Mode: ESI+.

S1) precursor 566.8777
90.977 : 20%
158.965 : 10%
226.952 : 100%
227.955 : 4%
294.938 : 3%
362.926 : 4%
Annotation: Likely inorganic or metal-containing ion. (p = 0.80). RT 1444 s.

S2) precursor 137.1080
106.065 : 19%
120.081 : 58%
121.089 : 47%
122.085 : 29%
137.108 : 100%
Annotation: C8H13N2+; most likely C8H12N2 as [M+H]+. No structure assigned. (p = 0.88). RT 1490 s.
Assigned peaks: 106.065: C7H8N+ (CH5N lost); 120.081: C8H10N+ (NH3 lost); 121.089: C8H11N+•; 122.085: C7H10N2+•; 137.108: precursor

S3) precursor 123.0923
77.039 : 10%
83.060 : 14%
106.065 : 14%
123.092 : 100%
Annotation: C7H11N2+; most likely C7H10N2 as [M+H]+. No structure assigned. (p = 0.81). RT 1168 s.
Possible structures for C7H10N2 [M+H]+ (probability): 36% 3,4-Diaminotoluene, Cc1ccc(N)c(N)c1; 7% 2,6-diaminotoluene, Cc1c(N)cccc1N; 5% 2,3-Diaminotoluene, Cc1cccc(N)c1N; 52% none of these
Assigned peaks: 77.039: C6H5+ (CH6N2 lost); 83.060: C4H7N2+ (C3H4 lost); 106.065: C7H8N+ (NH3 lost); 123.092: precursor

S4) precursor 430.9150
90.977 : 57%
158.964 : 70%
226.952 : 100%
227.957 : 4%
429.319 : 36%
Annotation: Likely inorganic or metal-containing ion. (p = 0.80). RT 1484 s.

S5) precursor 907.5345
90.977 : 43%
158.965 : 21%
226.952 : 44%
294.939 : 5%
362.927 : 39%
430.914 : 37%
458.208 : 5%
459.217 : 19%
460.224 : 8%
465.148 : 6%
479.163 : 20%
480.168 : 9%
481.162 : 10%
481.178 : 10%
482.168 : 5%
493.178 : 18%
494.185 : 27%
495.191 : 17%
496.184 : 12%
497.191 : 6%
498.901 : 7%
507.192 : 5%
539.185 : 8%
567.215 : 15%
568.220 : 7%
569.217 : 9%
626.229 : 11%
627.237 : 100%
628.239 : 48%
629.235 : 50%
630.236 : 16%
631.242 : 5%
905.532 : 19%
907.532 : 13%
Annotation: C55H72N4NaO6+; most likely C55H72N4O6 as [M+Na]+. No structure assigned. (p = 0.74). RT 1417 s.
Assigned peaks: 626.229: C36H33N3NaO6+; 627.237: C36H34N3NaO6+•; 629.235: C35H34N4NaO6+; 907.532: precursor

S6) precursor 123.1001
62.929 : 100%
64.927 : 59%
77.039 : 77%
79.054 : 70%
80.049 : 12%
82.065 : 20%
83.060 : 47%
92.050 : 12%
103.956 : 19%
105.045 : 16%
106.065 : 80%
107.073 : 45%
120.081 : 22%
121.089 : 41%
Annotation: C8H12N+; most likely C8H11N as [M+H]+. No structure assigned. The selected precursor is its M+1 isotope peak. (p = 0.85). RT 1574 s.

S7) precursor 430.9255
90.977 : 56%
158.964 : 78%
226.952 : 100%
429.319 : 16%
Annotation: Likely inorganic or metal-containing ion. (p = 0.80). RT 1408 s.

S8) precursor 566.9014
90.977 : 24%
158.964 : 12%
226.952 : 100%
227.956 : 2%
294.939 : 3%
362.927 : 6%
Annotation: Likely inorganic or metal-containing ion. (p = 0.80). RT 1450 s.

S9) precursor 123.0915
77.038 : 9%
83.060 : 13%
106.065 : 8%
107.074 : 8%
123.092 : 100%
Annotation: C7H11N2+; most likely C7H10N2 as [M+H]+. No structure assigned. (p = 0.81). RT 1189 s.
Possible structures for C7H10N2 [M+H]+ (probability): 9% 3,4-Diaminotoluene, Cc1ccc(N)c(N)c1; 4% 2,4-Diaminotoluene, Cc1ccc(N)cc1N; 87% none of these
Assigned peaks: 77.038: C6H5+ (CH6N2 lost); 83.060: C4H7N2+ (C3H4 lost); 106.065: C7H8N+ (NH3 lost); 107.074: C7H9N+•; 123.092: precursor

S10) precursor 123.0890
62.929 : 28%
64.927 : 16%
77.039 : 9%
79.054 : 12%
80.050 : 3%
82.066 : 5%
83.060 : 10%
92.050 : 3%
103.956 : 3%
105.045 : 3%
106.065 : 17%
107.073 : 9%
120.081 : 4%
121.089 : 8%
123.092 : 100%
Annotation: No annotation. RT 1470 s.

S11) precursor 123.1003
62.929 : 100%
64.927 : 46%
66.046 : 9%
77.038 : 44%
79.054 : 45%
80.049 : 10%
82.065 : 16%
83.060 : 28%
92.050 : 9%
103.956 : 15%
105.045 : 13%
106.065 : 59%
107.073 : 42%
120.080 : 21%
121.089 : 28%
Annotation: Ion formula probably C8H12N+. The selected precursor is its M+1 isotope peak. RT 1513 s.

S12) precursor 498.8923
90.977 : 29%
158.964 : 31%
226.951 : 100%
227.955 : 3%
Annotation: Likely inorganic or metal-containing ion. (p = 0.80). RT 1376 s.

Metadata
Organism: Pseudo-nitzschia multistriata
Acquired on: Bruker Daltonics maXis series
Study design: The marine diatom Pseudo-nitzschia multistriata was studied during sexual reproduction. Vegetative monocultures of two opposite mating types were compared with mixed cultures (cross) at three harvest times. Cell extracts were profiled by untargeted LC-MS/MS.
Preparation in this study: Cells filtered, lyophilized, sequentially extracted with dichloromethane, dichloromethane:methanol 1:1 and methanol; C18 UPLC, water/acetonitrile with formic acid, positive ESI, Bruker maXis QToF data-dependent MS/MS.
Material: cell pellet endo-metabolites
Medium: artificial sea water
Dataset: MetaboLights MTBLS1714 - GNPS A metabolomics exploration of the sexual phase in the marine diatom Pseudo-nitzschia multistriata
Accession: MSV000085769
